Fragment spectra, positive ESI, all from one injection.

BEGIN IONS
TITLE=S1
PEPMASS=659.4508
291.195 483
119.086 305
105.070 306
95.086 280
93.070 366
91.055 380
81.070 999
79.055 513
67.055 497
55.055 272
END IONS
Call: Assigned ions: 291.195 C18H27O3+, 93.070 C7H9+, 91.055 C7H7+, 81.070 C6H9+, 79.055 C6H7+, 67.055 C5H7+. Ion formula probably C39H63O8+. Collision energy 27.5.

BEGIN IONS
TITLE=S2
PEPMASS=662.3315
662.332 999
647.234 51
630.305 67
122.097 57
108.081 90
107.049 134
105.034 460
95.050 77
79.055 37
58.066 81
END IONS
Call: Precursor loses CH4O to 630.305. Fragments with one fitting formula: 108.081 C7H10N+, 107.049 C7H7O+, 58.066 C3H8N+. Ranked ion formulas (unconfirmed): C38H48NO9+ (score 0.34, explains 91%). Collision energy 27.5.

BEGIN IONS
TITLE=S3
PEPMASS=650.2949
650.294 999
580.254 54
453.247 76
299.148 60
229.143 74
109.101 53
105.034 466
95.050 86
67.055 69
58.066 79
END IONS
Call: Fragments with one fitting formula: 95.050 C6H7O+, 67.055 C5H7+, 58.066 C3H8N+. Ranked ion formulas (unconfirmed): C36H44NO10+ (score 0.40, explains 97%). Collision energy 27.5.

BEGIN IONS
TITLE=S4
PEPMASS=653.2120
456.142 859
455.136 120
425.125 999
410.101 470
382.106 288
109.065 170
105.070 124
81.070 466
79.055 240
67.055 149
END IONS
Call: Fragments with one fitting formula: 109.065 C7H9O+, 81.070 C6H9+, 79.055 C6H7+. Ranked ion formulas (unconfirmed): C36H33N2O10+ (score 0.18, explains 100%). Collision energy 27.5.

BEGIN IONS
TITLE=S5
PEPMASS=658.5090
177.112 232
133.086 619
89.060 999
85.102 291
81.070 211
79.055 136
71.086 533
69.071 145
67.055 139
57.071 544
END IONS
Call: Assigned ions: 177.112 C8H17O4+, 133.086 C6H13O3+, 89.060 C4H9O2+, 85.102 C6H13+, 71.086 C5H11+, 57.071 C4H9+. [M+NH4]+ of C33H68O11; a weak lead is C13-Alcohol-10-ethoxylate, CCCCCCCCCCCCCOCCOCCOCCOCCOCCOCCOCCOCCOCCOCCO or something close to it. Likely class: Organooxygen compounds. Collision energy 27.5.
Chance of each structure for C33H68O11 [M+NH4]+: C13-Alcohol-10-ethoxylate, CCCCCCCCCCCCCOCCOCCOCCOCCOCCOCCOCCOCCOCCOCCO, p=0.38 | CC(C)CCCCCCCCCCOCCOCCOCCOCCOCCOCCOCCOCCOCCOCCO, p=0.04 | other, p=0.58

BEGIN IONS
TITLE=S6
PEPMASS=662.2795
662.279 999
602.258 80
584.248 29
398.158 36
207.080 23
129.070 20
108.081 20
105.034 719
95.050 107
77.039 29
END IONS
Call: Precursor loses C2H4O2 to 602.258. Peaks explained: 602.258 C31H40NO11+, 105.034 C7H5O+, 95.050 C6H7O+, 77.039 C6H5+. C33H44NO13+; most likely C33H43NO13 as [M+H]+. No structure assigned. Collision energy 27.5.

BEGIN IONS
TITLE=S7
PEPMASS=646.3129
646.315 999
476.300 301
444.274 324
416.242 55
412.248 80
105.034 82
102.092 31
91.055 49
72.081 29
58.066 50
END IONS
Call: Fragments with one fitting formula: 102.092 C5H12NO+, 91.055 C7H7+, 72.081 C4H10N+. Commonly read as 91.055 (benzyl or tropylium), though other structures fit. Ranked ion formulas (unconfirmed): C34H49NO9P+ (score 0.09, explains 95%). Collision energy 27.5.

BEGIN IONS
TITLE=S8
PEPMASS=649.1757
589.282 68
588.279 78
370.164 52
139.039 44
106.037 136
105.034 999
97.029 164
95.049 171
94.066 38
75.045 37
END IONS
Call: Fragments with one fitting formula: 97.029 C5H5O2+, 95.049 C6H7O+. Collision energy 27.5.

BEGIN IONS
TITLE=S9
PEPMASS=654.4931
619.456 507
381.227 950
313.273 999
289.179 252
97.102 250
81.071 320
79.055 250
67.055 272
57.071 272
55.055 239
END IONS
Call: Precursor loses H2O + NH3 to 619.456. Peaks explained: 619.456 C37H63O7+, 381.227 C21H33O6+, 313.273 C19H37O3+. Ion formula probably C37H68NO8+. Collision energy 27.5.

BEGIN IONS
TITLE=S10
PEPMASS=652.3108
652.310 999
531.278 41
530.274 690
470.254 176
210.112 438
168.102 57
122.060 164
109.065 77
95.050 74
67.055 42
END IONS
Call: Fragments with one fitting formula: 122.060 C7H8NO+, 109.065 C7H9O+, 95.050 C6H7O+. Ranked ion formulas (unconfirmed): C36H46NO10+ (score 0.47, explains 93%); C29H51NO13P+ (score 0.08, explains 96%). Collision energy 27.5.

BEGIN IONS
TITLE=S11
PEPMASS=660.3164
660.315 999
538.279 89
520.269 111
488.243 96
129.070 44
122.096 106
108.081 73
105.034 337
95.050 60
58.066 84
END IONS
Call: Assigned ions: 520.269 C31H38NO6+, 105.034 C7H5O+. Ion formula probably C38H46NO9+. Collision energy 27.5.

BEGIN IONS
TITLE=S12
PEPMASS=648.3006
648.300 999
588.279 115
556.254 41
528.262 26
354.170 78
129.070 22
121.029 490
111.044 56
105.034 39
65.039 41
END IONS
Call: Precursor loses C2H4O2 to 588.279. Ion formula probably C33H46NO12+. Collision energy 27.5.

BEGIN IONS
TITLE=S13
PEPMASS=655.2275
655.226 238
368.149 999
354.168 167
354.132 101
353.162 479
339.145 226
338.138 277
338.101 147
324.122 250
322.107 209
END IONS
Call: Ranked ion formulas (unconfirmed): C36H35N2O10+ (score 0.14, explains 100%). Collision energy 27.5.

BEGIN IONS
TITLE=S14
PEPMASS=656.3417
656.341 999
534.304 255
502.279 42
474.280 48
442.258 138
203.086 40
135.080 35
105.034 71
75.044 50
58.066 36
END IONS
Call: Fragments with one fitting formula: 75.044 C3H7O2+, 58.066 C3H8N+. Ranked ion formulas (unconfirmed): C34H51NNaO10+ (score 0.09, explains 100%). Collision energy 27.5.

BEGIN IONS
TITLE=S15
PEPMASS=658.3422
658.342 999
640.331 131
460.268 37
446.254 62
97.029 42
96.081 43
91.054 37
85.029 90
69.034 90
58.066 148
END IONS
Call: Precursor loses H2O to 640.331. Assigned ions: 640.331 C32H50NO12+, 85.029 C4H5O2+, 69.034 C4H5O+, 58.066 C3H8N+. Ion formula probably C32H52NO13+. Collision energy 27.5.

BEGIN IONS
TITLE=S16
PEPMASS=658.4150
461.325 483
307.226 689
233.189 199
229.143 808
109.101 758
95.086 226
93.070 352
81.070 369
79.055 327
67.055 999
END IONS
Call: Assigned ions: 229.143 C12H21O4+, 109.101 C8H13+, 67.055 C5H7+. C34H60NO11+; most likely C34H56O11 as [M+NH4]+. No structure assigned. Collision energy 27.5.

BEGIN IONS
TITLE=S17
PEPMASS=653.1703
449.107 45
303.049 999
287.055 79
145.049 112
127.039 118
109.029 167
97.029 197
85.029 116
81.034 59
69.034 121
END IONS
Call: [M+H]+ of C29H32O17; a weak lead is CC(=O)OCC1OC(Oc2c(-c3ccc(O)c(O)c3)oc3cc(OC4OC(C)C(O)C(O)C4O)cc(O)c3c2=O)C(O)C(O)C1O or something close to it. Likely class: Flavonoids. Collision energy 27.5.

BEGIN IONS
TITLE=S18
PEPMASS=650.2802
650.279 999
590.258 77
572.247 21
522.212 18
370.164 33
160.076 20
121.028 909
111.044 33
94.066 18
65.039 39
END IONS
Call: Fragments: 590.258 C30H40NO11+, 121.028 C7H5O2+. Ion formula probably C32H44NO13+. Collision energy 27.5.

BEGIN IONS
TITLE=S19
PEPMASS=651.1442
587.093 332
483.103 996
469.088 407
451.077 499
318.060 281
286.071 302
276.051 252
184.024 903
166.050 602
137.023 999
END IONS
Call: Unknown. Collision energy 27.5.

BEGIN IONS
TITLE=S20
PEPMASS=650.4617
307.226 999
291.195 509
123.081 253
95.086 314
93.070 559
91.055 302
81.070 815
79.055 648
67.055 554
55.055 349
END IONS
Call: Fragments: 307.226 C19H31O3+, 93.070 C7H9+, 81.070 C6H9+, 79.055 C6H7+. C37H64NO8+; most likely C37H60O8 as [M+NH4]+. No structure assigned. Collision energy 27.5.

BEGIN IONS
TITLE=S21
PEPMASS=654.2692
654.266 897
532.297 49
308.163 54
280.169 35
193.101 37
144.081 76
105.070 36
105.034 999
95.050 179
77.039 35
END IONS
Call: Fragments with one fitting formula: 144.081 C10H10N+, 95.050 C6H7O+. Ranked ion formulas (unconfirmed): C38H40NO9+ (score 0.45, explains 93%). Collision energy 27.5.

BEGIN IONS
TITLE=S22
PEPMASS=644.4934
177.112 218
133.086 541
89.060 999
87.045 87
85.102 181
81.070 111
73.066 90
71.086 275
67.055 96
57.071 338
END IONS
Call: Peaks explained: 177.112 C8H17O4+, 133.086 C6H13O3+, 89.060 C4H9O2+, 85.102 C6H13+, 71.086 C5H11+, 57.071 C4H9+. [M+NH4]+ of C32H66O11; a weak lead is CCCCCCCCCCCCOCCOCCOCCOCCOCCOCCOCCOCCOCCOCCO or something close to it. Likely class: Organooxygen compounds. Collision energy 27.5.
Chance of each structure for C32H66O11 [M+NH4]+: CCCCCCCCCCCCOCCOCCOCCOCCOCCOCCOCCOCCOCCOCCO, p=0.52 | other, p=0.48

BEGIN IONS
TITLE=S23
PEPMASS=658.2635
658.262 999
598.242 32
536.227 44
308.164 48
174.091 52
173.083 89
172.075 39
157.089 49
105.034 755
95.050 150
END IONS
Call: Fragment formulas: 308.164 C20H22NO2+, 174.091 C11H12NO+, 105.034 C7H5O+, 95.050 C6H7O+. C37H40NO10+; most likely C37H39NO10 as [M+H]+. No structure assigned. Collision energy 27.5.

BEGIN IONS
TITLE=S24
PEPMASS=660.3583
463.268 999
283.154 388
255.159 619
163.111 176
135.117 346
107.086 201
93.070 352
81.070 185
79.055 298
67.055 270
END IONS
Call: Fragments: 463.268 C26H39O7+, 283.154 C15H23O5+, 255.159 C14H23O4+. C32H54NO13+; most likely C32H50O13 as [M+NH4]+. No structure assigned. Collision energy 27.5.

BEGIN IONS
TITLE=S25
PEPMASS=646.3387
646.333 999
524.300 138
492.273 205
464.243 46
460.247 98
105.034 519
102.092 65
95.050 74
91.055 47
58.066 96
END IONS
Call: Fragments with one fitting formula: 102.092 C5H12NO+, 95.050 C6H7O+, 91.055 C7H7+. Ranked ion formulas (unconfirmed): C38H48NO8+ (score 0.10, explains 86%). Collision energy 27.5.

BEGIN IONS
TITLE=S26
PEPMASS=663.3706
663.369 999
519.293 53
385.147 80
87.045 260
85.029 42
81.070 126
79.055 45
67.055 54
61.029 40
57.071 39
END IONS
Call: Fragments with one fitting formula: 87.045 C4H7O2+, 81.070 C6H9+, 67.055 C5H7+. Ranked ion formulas (unconfirmed): C40H55O6S+ (score 0.32, explains 92%); C34H56NaO11+ (score 0.12, explains 92%). Collision energy 27.5.

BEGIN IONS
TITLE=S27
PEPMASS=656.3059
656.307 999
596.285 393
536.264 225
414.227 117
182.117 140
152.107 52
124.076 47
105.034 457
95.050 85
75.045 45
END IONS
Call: Precursor loses C2H4O2 to 596.285. Fragments with one fitting formula: 152.107 C9H14NO+, 95.050 C6H7O+, 75.045 C3H7O2+. Ranked ion formulas (unconfirmed): C35H46NO11+ (score 0.49, explains 94%). Collision energy 27.5.

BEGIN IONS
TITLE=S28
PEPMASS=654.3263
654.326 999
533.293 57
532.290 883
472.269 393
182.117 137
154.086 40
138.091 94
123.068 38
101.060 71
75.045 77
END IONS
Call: Fragments with one fitting formula: 101.060 C5H9O2+, 75.045 C3H7O2+. Ranked ion formulas (unconfirmed): C36H48NO10+ (score 0.48, explains 92%). Collision energy 27.5.

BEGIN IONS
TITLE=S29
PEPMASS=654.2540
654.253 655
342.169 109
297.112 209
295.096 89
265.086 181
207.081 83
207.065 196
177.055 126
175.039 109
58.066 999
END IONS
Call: Fragments with one fitting formula: 58.066 C3H8N+. Collision energy 27.5.

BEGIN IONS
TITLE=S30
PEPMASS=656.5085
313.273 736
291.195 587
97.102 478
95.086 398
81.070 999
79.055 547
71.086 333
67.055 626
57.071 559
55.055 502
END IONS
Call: Fragment formulas: 313.273 C19H37O3+, 81.070 C6H9+. [M+NH4]+ of C37H66O8; a weak lead is CCCCCCCCCCCCCCCC(=O)OCC(CO)OC(=O)CC=CCC1C(O)CC(O)C1C=CC(O)CCCCC or something close to it. Collision energy 27.5.

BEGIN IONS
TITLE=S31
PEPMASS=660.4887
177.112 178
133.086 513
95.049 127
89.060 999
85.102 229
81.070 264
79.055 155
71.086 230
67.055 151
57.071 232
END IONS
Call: Fragment formulas: 133.086 C6H13O3+, 89.060 C4H9O2+. [M+NH4]+ of C32H66O12; a weak lead is CCCCCCCCCCOCCOCCOCCOCCOCCOCCOCCOCCOCCOCCOCCO or something close to it. Likely class: Organooxygen compounds. Collision energy 27.5.
Chance of each structure for C32H66O12 [M+NH4]+: CCCCCCCCCCOCCOCCOCCOCCOCCOCCOCCOCCOCCOCCOCCO, p=0.37 | other, p=0.63

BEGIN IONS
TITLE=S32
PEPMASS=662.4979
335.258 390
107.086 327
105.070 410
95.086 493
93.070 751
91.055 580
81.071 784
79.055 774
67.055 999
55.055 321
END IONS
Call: Fragments: 95.086 C7H11+, 93.070 C7H9+, 91.055 C7H7+, 81.071 C6H9+, 79.055 C6H7+, 67.055 C5H7+. Ion formula probably C39H68NO7+. Collision energy 27.5.

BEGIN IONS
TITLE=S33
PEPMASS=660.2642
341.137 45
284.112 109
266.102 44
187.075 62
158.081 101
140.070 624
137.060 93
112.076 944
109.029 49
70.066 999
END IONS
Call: Fragments with one fitting formula: 112.076 C6H10NO+, 70.066 C4H8N+. Commonly read as 70.066 (proline immonium), though other structures fit. Ranked ion formulas (unconfirmed): C31H43NNaO13+ (score 0.10, explains 98%). Collision energy 27.5.

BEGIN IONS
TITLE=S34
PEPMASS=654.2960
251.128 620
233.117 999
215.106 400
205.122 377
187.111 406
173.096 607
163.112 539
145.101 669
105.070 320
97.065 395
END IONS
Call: Ranked ion formulas (unconfirmed): C28H48NO16+ (score 0.88, explains 100%). Top candidate: [M+NH4]+ of C28H44O16. If C28H48NO16+: fragments: 251.128 C14H19O4+, 233.117 C14H17O3+, 173.096 C12H13O+, 145.101 C11H13+. Collision energy 27.5.

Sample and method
Species named by the depositors: Aconitum carmichaelii
MS platform: Q Exactive
Dataset: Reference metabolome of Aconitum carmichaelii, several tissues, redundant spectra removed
